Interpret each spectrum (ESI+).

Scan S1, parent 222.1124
- 98.097 [3]
- 108.081 [3]
- 123.117 [3]
- 147.068 [4]
- 175.063 [15] [C10H9NO2+•]
- 176.070 [14] [C10H10NO2+ loss of C2H6O]
- 176.107 [9] [C11H14NO+ loss of CH2O2]
- 176.143 [2]
- 178.086 [2]
- 204.069 [5]
- 204.102 [100] [C12H14NO2+ loss of H2O]
- 204.140 [6]
- 222.112 [76] [C12H16NO3+ precursor]
Which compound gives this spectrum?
Ion C12H16NO3+, likely [M+H]+ of C12H15NO3; structure open. Estimated probability 0.89. RT 3.4 min.

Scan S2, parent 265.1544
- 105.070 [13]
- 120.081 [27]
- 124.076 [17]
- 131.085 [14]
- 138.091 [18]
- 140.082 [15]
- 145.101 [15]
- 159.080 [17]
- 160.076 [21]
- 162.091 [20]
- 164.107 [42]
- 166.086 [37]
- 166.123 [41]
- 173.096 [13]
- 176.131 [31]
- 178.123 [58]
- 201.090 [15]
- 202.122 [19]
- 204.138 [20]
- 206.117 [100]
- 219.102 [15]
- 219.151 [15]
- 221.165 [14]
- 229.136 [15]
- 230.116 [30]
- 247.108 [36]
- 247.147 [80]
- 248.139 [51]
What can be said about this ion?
Neutral losses: CO2 to 221.165. Small ions: 173.096 C12H13O+, 166.123 C10H16NO+, 164.107 C10H14NO+, 162.091 C10H12NO+, 145.101 C11H13+, 138.091 C8H12NO+, 131.085 C10H11+, 124.076 C7H10NO+, 120.081 C8H10N+, 105.070 C8H9+. No formula scored well. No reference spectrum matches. RT 3.4 min.

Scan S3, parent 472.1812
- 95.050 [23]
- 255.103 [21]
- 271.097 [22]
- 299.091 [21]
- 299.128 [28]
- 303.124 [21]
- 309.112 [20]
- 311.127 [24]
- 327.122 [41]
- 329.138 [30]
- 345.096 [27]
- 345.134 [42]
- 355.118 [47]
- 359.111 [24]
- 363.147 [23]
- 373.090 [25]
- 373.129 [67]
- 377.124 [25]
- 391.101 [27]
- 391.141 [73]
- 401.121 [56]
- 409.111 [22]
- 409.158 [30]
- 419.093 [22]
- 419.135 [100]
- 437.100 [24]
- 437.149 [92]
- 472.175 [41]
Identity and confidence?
Ion formula C21H30NO11+; adduct and structure open. RT 3.5 min.

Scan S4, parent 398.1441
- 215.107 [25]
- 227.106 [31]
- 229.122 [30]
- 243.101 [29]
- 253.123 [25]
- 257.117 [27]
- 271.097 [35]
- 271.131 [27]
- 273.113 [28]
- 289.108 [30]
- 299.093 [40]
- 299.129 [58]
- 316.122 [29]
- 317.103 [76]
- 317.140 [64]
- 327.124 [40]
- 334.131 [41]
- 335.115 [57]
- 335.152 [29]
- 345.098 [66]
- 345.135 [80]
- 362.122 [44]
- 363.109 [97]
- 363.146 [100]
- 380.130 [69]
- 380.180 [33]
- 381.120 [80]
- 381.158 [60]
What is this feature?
Ion formula C18H24NO9+; adduct and structure open. RT 3.5 min.

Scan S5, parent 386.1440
- 189.091 [20] [C12H13O2+ loss of C5H11NO7]
- 201.091 [20] [C13H13O2+ loss of C4H11NO7]
- 215.106 [26] [C14H15O2+ loss of C3H9NO7]
- 217.121 [21]
- 231.101 [28] [C14H15O3+ loss of C3H9NO6]
- 241.122 [24] [C16H17O2+ loss of CH7NO7]
- 243.101 [22]
- 245.117 [25] [C15H17O3+ loss of C2H7NO6]
- 259.097 [33] [C15H15O4+ loss of C2H9NO5]
- 259.133 [27] [C16H19O3+ loss of CH5NO6]
- 261.112 [24] [C15H17O4+ loss of C2H7NO5]
- 269.117 [20]
- 273.112 [19] [C16H17O4+ loss of CH7NO5]
- 277.107 [32] [C15H17O5+ loss of C2H7NO4]
- 287.092 [43] [C16H15O5+ loss of CH9NO4]
- 287.128 [49]
- 305.102 [63] [C16H17O6+ loss of CH7NO3]
- 305.138 [51]
- 315.123 [39]
- 323.113 [52] [C16H19O7+ loss of CH5NO2]
- 323.149 [25]
- 333.096 [55]
- 333.133 [81]
- 351.107 [100]
- 351.144 [82]
- 368.128 [21]
- 369.118 [56] [C17H21O9+ loss of NH3]
- 369.155 [36]
What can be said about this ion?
Ion C17H24NO9+, likely [M+NH4]+ of C17H20O9; structure open. Estimated probability 0.95. RT 3.7 min.

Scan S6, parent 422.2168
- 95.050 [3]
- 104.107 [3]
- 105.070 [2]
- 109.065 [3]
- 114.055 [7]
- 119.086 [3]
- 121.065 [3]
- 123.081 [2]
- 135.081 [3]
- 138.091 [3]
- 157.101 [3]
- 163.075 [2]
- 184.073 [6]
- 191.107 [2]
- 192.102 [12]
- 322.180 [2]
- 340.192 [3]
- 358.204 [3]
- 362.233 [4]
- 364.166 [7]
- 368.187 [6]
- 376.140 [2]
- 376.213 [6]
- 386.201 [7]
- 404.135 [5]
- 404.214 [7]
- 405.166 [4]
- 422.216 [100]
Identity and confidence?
Neutral losses: CH2O2 to 376.213, 3 H2O to 368.187. Small ions: 138.091 C8H12NO+, 135.081 C9H11O+, 123.081 C8H11O+, 121.065 C8H9O+, 119.086 C9H11+, 114.055 C5H8NO2+, 109.065 C7H9O+, 105.070 C8H9+, 104.107 C5H14NO+, 95.050 C6H7O+. No formula scored well. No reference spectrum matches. RT 3.7 min.

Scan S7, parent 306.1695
- 95.050 [3] [C6H7O+]
- 96.081 [9] [C6H10N+]
- 107.086 [2] [C8H11+ loss of C9H13NO4]
- 109.065 [2] [C7H9O+ loss of C10H15NO3]
- 119.086 [2] [C9H11+ loss of C8H13NO4]
- 133.101 [2]
- 173.060 [2] [C11H9O2+ loss of C6H15NO2]
- 205.086 [2] [C12H13O3+ loss of C5H11NO]
- 207.101 [2] [C12H15O3+ loss of C5H9NO]
- 214.086 [2]
- 225.112 [3] [C12H17O4+ loss of C5H7N]
- 228.138 [6] [C15H18NO+ loss of C2H6O3]
- 253.107 [4]
- 253.144 [5] [C14H21O4+ loss of C3H3N]
- 256.133 [7] [C16H18NO2+ loss of CH6O2]
- 260.089 [2]
- 260.131 [3]
- 260.165 [4] [C16H22NO2+ loss of CH2O2]
- 262.216 [3]
- 271.117 [3]
- 271.152 [2]
- 274.108 [2]
- 274.144 [12] [C16H20NO3+ loss of CH4O]
- 288.088 [3]
- 288.124 [6]
- 288.160 [13] [C17H22NO3+ loss of H2O]
- 288.196 [2]
- 306.170 [100] [C17H24NO4+ precursor]
What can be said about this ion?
Ion C17H24NO4+, likely [M+H]+ of C17H23NO4; structure open. Estimated probability 0.84. RT 3.8 min.

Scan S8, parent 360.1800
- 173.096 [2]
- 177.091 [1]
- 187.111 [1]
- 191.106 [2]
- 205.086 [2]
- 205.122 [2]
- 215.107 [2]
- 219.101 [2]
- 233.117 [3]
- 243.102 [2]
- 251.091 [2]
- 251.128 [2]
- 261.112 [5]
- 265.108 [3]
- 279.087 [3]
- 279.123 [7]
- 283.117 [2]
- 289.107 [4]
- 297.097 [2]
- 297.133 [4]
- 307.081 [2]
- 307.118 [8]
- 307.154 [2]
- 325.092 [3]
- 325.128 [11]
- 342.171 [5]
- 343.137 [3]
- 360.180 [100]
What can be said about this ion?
Neutral losses: H2O to 342.171. Small ions: 173.096 C12H13O+. No formula scored well. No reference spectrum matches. RT 3.9 min.

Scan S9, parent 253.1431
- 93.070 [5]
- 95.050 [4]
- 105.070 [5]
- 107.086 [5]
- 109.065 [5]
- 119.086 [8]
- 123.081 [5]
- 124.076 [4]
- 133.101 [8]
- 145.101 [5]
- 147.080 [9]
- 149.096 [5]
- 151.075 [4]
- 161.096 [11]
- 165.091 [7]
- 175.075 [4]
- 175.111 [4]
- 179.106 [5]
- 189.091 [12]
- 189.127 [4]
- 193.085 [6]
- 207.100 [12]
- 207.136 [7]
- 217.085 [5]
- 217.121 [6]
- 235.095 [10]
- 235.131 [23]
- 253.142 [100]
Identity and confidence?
Neutral losses: CH2O2 + H2O to 189.127, C6H10O4 to 107.086. Small ions: 161.096 C11H13O+, 149.096 C10H13O+, 147.080 C10H11O+, 145.101 C11H13+, 123.081 C8H11O+, 119.086 C9H11+, 109.065 C7H9O+, 107.086 C8H11+, 105.070 C8H9+, 95.050 C6H7O+, 93.070 C7H9+. No formula scored well. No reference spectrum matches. RT 3.9 min.

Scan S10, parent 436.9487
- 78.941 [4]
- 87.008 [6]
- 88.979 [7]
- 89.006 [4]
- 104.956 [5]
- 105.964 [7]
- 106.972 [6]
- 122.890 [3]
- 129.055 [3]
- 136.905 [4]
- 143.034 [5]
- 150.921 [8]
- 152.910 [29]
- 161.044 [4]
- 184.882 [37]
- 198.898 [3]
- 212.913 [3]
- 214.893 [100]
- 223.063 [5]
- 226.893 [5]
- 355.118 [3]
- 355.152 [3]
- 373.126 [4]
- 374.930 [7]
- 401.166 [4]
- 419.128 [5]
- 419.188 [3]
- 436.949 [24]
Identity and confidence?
Likely inorganic or metal-containing ion. Estimated probability 0.80. RT 4.2 min.

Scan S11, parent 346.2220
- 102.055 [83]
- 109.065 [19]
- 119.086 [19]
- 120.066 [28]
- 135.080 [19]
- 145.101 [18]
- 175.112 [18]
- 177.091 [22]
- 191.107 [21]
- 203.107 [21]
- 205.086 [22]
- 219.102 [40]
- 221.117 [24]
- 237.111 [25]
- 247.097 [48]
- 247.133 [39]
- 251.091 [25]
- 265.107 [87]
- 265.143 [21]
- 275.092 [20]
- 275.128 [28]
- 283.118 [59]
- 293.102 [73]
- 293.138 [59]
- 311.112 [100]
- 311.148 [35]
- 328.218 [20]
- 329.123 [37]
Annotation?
Tentative composition C17H32NO6+. RT 4.2 min.

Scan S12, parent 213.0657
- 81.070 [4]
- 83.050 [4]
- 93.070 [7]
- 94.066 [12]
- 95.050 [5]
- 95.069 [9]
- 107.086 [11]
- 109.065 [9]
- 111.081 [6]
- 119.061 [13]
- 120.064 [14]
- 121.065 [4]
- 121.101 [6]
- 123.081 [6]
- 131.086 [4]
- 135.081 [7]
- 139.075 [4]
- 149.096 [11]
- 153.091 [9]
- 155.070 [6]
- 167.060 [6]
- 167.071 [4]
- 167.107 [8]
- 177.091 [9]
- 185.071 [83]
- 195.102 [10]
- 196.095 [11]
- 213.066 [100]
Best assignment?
Ion C12H9N2O2+, likely [M+H]+ of C12H8N2O2; structure open. RT 4.2 min.

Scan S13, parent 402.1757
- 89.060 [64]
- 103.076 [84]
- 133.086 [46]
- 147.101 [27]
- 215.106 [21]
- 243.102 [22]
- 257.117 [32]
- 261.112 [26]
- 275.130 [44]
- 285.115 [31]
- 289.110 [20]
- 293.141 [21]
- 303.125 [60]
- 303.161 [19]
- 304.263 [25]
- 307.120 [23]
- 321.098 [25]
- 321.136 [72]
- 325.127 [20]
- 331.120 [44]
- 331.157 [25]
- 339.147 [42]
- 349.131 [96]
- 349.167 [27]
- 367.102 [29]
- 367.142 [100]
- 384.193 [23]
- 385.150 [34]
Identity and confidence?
Ion formula C18H28NO9+; adduct and structure open. This scan alone may not settle the call. RT 4.2 min.

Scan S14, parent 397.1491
- 95.050 [39] [C6H7O+]
- 109.065 [47] [C7H9O+]
- 173.096 [42] [C12H13O+]
- 185.096 [41] [C13H13O+]
- 187.112 [40] [C13H15O+]
- 199.112 [43] [C14H15O+ loss of C5H10O8]
- 213.091 [41] [C14H13O2+ loss of C5H12O7]
- 215.107 [45] [C14H15O2+ loss of C5H10O7]
- 227.107 [64] [C15H15O2+ loss of C4H10O7]
- 229.122 [41] [C15H17O2+ loss of C4H8O7]
- 231.101 [44] [C14H15O3+ loss of C5H10O6]
- 241.123 [49] [C16H17O2+ loss of C3H8O7]
- 243.138 [42] [C16H19O2+ loss of C3H6O7]
- 245.117 [47]
- 269.117 [56] [C17H17O3+ loss of C2H8O6]
- 271.133 [45] [C17H19O3+ loss of C2H6O6]
- 273.112 [58] [C16H17O4+ loss of C3H8O5]
- 287.128 [83] [C17H19O4+ loss of C2H6O5]
- 297.113 [45] [C18H17O4+ loss of CH8O5]
- 305.139 [42] [C17H21O5+ loss of C2H4O4]
- 315.123 [87] [C18H19O5+ loss of CH6O4]
- 333.134 [92] [C18H21O6+ loss of CH2O2 + H2O]
- 343.118 [51] [C19H19O6+ loss of 3 H2O]
- 351.146 [50] [C18H23O7+ loss of CH2O2]
- 361.129 [96] [C19H21O7+ loss of 2 H2O]
- 361.166 [46]
- 379.137 [100]
- 380.133 [41]
Best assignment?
Ion C19H25O9+, likely [M+H]+ of C19H24O9; structure open. Estimated probability 0.97. RT 4.2 min.

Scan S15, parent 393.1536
- 145.101 [13] [C11H13+]
- 147.080 [14] [C10H11O+]
- 157.101 [15] [C12H13+]
- 161.096 [13] [C11H13O+]
- 171.117 [13] [C13H15+]
- 199.112 [15] [C14H15O+ loss of C6H10O7]
- 201.091 [13] [C13H13O2+ loss of C7H12O6]
- 211.112 [15] [C15H15O+ loss of C5H10O7]
- 215.107 [15] [C14H15O2+ loss of C6H10O6]
- 227.106 [22] [C15H15O2+ loss of C5H10O6]
- 241.122 [16]
- 255.100 [13]
- 255.138 [16] [C17H19O2+ loss of C3H6O6]
- 259.081 [39] [C11H15O7+ loss of C9H10O]
- 265.122 [14] [C18H17O2+ loss of C2H8O6]
- 269.118 [18] [C17H17O3+ loss of C3H8O5]
- 283.133 [26] [C18H19O3+ loss of C2H6O5]
- 287.128 [13] [C17H19O4+ loss of C3H6O4]
- 301.144 [15] [C18H21O4+ loss of C2H4O4]
- 311.129 [26] [C19H19O4+ loss of CH6O4]
- 315.124 [13] [C18H19O5+ loss of C2H6O3]
- 329.139 [44] [C19H21O5+ loss of CH2O2 + H2O]
- 347.151 [26] [C19H23O6+ loss of CH2O2]
- 357.135 [29]
- 357.178 [13]
- 375.147 [57]
- 375.189 [14]
- 393.153 [100] [C20H25O8+ precursor]
What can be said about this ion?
Ion C20H25O8+, likely [M+H]+ of C20H24O8; structure open. Estimated probability 0.84. RT 4.3 min.

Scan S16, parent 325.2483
- 81.070 [15] [C6H9+]
- 109.065 [20] [C7H9O+]
- 114.092 [100] [C6H12NO+]
- 119.086 [17] [C9H11+]
- 127.076 [15] [C7H11O2+ loss of C11H22N2O]
- 131.118 [92] [C6H15N2O+ loss of C12H18O2]
- 145.101 [19] [C11H13+ loss of C7H20N2O3]
- 161.096 [16] [C11H13O+ loss of C7H20N2O2]
- 171.117 [14] [C13H15+ loss of C5H18N2O3]
- 173.096 [23] [C12H13O+ loss of C6H20N2O2]
- 177.091 [18] [C11H13O2+ loss of C7H20N2O]
- 187.112 [19]
- 191.107 [18]
- 201.091 [18]
- 205.122 [15]
- 215.107 [29]
- 217.122 [17]
- 219.101 [21]
- 233.116 [22]
- 243.101 [23]
- 257.186 [34] [C13H25N2O3+ loss of C5H8]
- 261.113 [42]
- 279.121 [24]
- 289.108 [25]
- 289.144 [16]
- 307.119 [39]
- 307.157 [18]
- 325.250 [70] [C18H33N2O3+ precursor]
Identity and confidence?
Tentative composition C18H33N2O3+. Estimated probability 0.80. RT 4.3 min.

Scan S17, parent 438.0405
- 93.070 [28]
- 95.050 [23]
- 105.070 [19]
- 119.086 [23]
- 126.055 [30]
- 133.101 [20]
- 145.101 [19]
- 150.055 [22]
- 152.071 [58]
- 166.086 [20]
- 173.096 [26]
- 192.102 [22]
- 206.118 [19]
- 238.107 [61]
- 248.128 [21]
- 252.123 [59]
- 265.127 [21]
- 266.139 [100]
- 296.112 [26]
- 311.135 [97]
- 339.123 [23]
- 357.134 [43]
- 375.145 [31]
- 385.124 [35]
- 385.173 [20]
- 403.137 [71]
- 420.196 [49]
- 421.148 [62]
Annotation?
Small ions: 152.071 C8H10NO2+, 150.055 C8H8NO2+, 126.055 C6H8NO2+, 119.086 C9H11+, 105.070 C8H9+, 95.050 C6H7O+, 93.070 C7H9+. No formula scored well. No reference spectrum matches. RT 4.3 min.

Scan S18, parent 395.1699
- 83.050 [24] [C5H7O+]
- 101.060 [24] [C5H9O2+]
- 105.070 [22] [C8H9+]
- 119.086 [20] [C9H11+]
- 133.101 [20]
- 143.086 [28] [C11H11+]
- 145.101 [25] [C11H13+]
- 157.101 [22] [C12H13+]
- 161.096 [28] [C11H13O+]
- 171.117 [22] [C13H15+]
- 215.107 [22] [C14H15O2+ loss of C6H12O6]
- 229.122 [20] [C15H17O2+ loss of C5H10O6]
- 241.122 [20] [C16H17O2+ loss of C4H10O6]
- 257.116 [20]
- 267.138 [20] [C18H19O2+ loss of C2H8O6]
- 271.133 [20] [C17H19O3+ loss of C3H8O5]
- 285.113 [27] [C17H17O4+ loss of C3H10O4]
- 285.149 [21] [C18H21O3+ loss of C2H6O5]
- 303.124 [21] [C17H19O5+ loss of C3H8O3]
- 313.107 [22] [C18H17O5+ loss of C2H10O3]
- 313.144 [32] [C19H21O4+ loss of CH6O4]
- 331.118 [33] [C18H19O6+ loss of C2H8O2]
- 331.156 [31]
- 349.129 [24] [C18H21O7+ loss of C2H6O]
- 359.150 [35] [C20H23O6+ loss of 2 H2O]
- 377.123 [35]
- 377.163 [43]
- 395.170 [100] [C20H27O8+ precursor]
What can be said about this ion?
Ion C20H27O8+, likely [M+H]+ of C20H26O8; structure open. Estimated probability 0.80. RT 4.4 min.

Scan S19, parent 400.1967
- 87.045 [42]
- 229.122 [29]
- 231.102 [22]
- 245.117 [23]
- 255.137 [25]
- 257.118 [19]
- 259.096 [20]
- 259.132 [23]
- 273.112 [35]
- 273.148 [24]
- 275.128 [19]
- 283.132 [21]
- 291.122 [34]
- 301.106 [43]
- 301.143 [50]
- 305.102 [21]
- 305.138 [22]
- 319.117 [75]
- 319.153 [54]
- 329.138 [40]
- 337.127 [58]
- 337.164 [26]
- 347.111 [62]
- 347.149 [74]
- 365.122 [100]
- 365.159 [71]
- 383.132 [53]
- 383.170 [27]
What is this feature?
Neutral losses: NH3 to 383.170. Small ions: 87.045 C4H7O2+. No formula scored well. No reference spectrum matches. RT 4.4 min.

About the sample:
Source given for the study: environmental samples
Mass spectrometer: Q Exactive
Treatment: xenobiotic mix spike
Time: 20 h
Material: seawater extracted on PPL resin
Setting: coastal seawater pier
Dose: 1 ng
Storage ph: 2
Title: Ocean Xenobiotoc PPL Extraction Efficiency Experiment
